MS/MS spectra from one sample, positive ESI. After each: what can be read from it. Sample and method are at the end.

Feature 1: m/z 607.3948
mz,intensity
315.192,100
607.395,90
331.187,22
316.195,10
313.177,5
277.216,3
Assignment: Ion formula C36H56NaO6+; adduct and structure open. Class: Benzene and substituted derivatives. A better scan would help confirm this. (p = 0.96). Retention 495 s.
Peak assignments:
  607.395 C36H56NaO6+ (precursor)
  331.187 C18H28NaO4+
  315.192 C18H28NaO3+
  313.177 C18H26NaO3+

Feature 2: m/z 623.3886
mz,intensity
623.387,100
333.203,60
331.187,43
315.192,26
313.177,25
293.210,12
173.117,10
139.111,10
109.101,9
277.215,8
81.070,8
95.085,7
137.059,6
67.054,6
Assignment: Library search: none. Formula: undetermined. Low-mass fragments fit 173.117 C9H17O3+, 139.111 C9H15O+, 137.059 C8H9O2+, 109.101 C8H13+, 95.085 C7H11+, 81.070 C6H9+, 67.054 C5H7+. Retention 514 s.

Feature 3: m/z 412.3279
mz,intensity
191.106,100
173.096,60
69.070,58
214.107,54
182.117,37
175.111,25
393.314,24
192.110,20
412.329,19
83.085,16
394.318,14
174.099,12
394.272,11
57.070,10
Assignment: Best ion formula, uncertain: C28H43O2+. The selected precursor is its M+1 isotope peak. (p = 0.66). Retention 511 s.

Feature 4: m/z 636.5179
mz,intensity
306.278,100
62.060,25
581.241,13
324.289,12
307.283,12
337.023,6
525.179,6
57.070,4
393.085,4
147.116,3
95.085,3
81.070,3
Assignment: Best ion formula, uncertain: C38H70NO6+. (p = 0.76). Retention 498 s.
Peak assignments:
  324.289 C20H38NO2+
  306.278 C20H36NO+
  62.060 C2H8NO+

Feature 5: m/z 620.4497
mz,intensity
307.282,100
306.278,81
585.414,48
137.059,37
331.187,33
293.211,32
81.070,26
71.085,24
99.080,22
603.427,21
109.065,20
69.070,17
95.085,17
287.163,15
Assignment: Best ion formula, uncertain: C36H62NO7+. (p = 0.78). Retention 494 s.
Peak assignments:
  585.414 C36H57O6+ (loss of H2O + NH3)
  306.278 C20H36NO+
  293.211 C18H29O3+
  287.163 C18H23O3+
  137.059 C8H9O2+
  109.065 C7H9O+
  99.080 C6H11O+
  95.085 C7H11+
  81.070 C6H9+
  71.085 C5H11+
  69.070 C5H9+

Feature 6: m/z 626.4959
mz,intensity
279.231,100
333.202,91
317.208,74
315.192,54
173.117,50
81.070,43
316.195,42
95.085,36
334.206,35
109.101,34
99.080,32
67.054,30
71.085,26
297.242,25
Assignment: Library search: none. Formula: undetermined. Low-mass fragments fit 173.117 C9H17O3+, 109.101 C8H13+, 99.080 C6H11O+, 95.085 C7H11+, 81.070 C6H9+, 71.085 C5H11+, 67.054 C5H7+. Retention 516 s.

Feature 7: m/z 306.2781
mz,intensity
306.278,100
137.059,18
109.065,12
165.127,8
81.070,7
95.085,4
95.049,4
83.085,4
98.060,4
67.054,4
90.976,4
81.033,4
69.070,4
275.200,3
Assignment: Best ion formula, uncertain: C20H36NO+. This ion alone may not settle the call. (p = 0.85). Retention 506 s.
Peak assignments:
  306.278 C20H36NO+ (precursor)
  165.127 C11H17O+
  109.065 C7H9O+
  98.060 C5H8NO+
  95.085 C7H11+
  95.049 C6H7O+
  83.085 C6H11+
  81.070 C6H9+
  81.033 C5H5O+
  69.070 C5H9+
  67.054 C5H7+

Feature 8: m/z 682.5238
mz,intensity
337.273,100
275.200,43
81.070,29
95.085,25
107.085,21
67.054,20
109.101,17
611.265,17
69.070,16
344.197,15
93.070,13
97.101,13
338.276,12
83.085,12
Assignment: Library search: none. Formula: undetermined. Low-mass fragments fit 109.101 C8H13+, 107.085 C8H11+, 97.101 C7H13+, 95.085 C7H11+, 93.070 C7H9+, 83.085 C6H11+, 81.070 C6H9+, 69.070 C5H9+, 67.054 C5H7+. Retention 507 s.

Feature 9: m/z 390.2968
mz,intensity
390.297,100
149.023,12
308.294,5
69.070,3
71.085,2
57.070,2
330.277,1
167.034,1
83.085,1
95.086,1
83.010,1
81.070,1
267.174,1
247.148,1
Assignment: Best ion formula, uncertain: C22H41NNaO3+. (p = 0.66). Retention 496 s.
Peak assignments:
  390.297 C22H41NNaO3+ (precursor)
  330.277 C20H37NNaO+ (loss of C2H4O2)
  308.294 C20H38NO+ (loss of C2H3NaO2)
  95.086 C7H11+
  83.085 C6H11+
  83.010 C2H4NaO2+
  81.070 C6H9+
  71.085 C5H11+
  69.070 C5H9+
  57.070 C4H9+
Chance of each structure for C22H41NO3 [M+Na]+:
  2-[[(Z)-octadec-9-enoyl]amino]ethyl acetate, CCCCCCCCC=CCCCCCCCC(=O)NCCOC(C)=O, p=0.11
  3-O-acetylspectaline, CC(=O)CCCCCCCCCCCCC1CCC(OC(C)=O)C(C)N1, p=0.04
  CCCCCCCCCCCCCCC=CC(COC(C)=O)NC(C)=O (in silico), p=0.03
  something else, p=0.82

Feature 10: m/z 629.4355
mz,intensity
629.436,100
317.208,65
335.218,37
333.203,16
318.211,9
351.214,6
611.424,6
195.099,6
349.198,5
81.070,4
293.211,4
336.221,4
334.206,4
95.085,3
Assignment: Best ion formula, uncertain: C36H62NaO7+. (p = 0.56). Retention 514 s.
Peak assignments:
  629.436 C36H62NaO7+ (precursor)
  351.214 C18H32NaO5+
  349.198 C18H30NaO5+
  335.218 C18H32NaO4+
  333.203 C18H30NaO4+
  317.208 C18H30NaO3+
  293.211 C18H29O3+
  195.099 C9H16NaO3+
  95.085 C7H11+
  81.070 C6H9+

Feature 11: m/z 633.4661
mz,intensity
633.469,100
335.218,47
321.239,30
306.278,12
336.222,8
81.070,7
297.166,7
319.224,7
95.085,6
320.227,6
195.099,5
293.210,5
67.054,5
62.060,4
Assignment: C36H66NaO7+; most likely C36H66O7 as [M+Na]+. No structure assigned. (p = 0.78). Retention 509 s.
Peak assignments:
  633.469 C36H66NaO7+ (precursor)
  335.218 C18H32NaO4+
  321.239 C18H34NaO3+
  319.224 C18H32NaO3+
  297.166 C14H26NaO5+
  293.210 C18H29O3+
  195.099 C9H16NaO3+
  95.085 C7H11+
  81.070 C6H9+
  67.054 C5H7+
Chance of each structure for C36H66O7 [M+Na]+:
  CCCCCC=CCC(O)C(O)CCCCCCCC(=O)OOC(=O)CCCCCCCC=CCC(O)CCCCCC (in silico), p=0.15
  CCCCCCC(O)CC=CCCCCCCCC(=O)OOOC(=O)CCCCCCCC=CCC(O)CCCCCC, p=0.06
  something else, p=0.79

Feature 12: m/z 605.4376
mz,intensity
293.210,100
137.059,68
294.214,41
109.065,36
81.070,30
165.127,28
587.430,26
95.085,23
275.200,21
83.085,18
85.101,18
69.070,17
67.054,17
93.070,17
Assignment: Best ion formula, uncertain: C36H61O7+. This ion alone may not settle the call. (p = 0.59). Retention 503 s.
Peak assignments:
  587.430 C36H59O6+ (loss of H2O)
  293.210 C18H29O3+
  275.200 C18H27O2+
  165.127 C11H17O+
  137.059 C8H9O2+
  109.065 C7H9O+
  95.085 C7H11+
  93.070 C7H9+
  85.101 C6H13+
  83.085 C6H11+
  81.070 C6H9+
  69.070 C5H9+
  67.054 C5H7+

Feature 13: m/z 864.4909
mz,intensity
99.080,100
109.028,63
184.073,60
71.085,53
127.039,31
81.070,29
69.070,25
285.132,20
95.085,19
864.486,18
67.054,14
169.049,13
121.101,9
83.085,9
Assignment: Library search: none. Formula: undetermined. Low-mass fragments fit 169.049 C8H9O4+, 127.039 C6H7O3+, 109.028 C6H5O2+, 99.080 C6H11O+, 95.085 C7H11+, 83.085 C6H11+, 81.070 C6H9+, 71.085 C5H11+, 69.070 C5H9+, 67.054 C5H7+. Retention 496 s.

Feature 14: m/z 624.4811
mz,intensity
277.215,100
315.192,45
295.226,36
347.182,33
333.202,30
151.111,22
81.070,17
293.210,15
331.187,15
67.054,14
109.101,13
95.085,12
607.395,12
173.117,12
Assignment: C36H66NO7+; most likely C36H62O7 as [M+NH4]+. No structure assigned. Class: Fatty Acyls. This ion alone may not settle the call. (p = 0.80). Retention 502 s.
Peak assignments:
  295.226 C18H31O3+
  293.210 C18H29O3+
  277.215 C18H29O2+
  173.117 C9H17O3+
  151.111 C10H15O+
  109.101 C8H13+
  95.085 C7H11+
  81.070 C6H9+
  67.054 C5H7+

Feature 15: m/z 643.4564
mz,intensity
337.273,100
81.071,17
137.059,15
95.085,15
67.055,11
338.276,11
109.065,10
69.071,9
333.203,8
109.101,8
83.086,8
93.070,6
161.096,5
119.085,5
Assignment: Best ion formula, uncertain: C39H63O7+. A better scan would help confirm this. (p = 0.86). Retention 501 s.
Peak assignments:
  337.273 C21H37O3+
  161.096 C11H13O+
  137.059 C8H9O2+
  119.085 C9H11+
  109.101 C8H13+
  109.065 C7H9O+
  95.085 C7H11+
  93.070 C7H9+
  83.086 C6H11+
  81.071 C6H9+
  69.071 C5H9+

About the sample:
Source: Alternaria
MS platform: Q Exactive
Method: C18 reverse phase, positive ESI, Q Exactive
Extract: ethyl acetate
Time: 3 weeks
Material: fungal culture extract
Study: Chemical and Genetic Fungal Diversity
Keywords: LCMS, ALTERNARIA
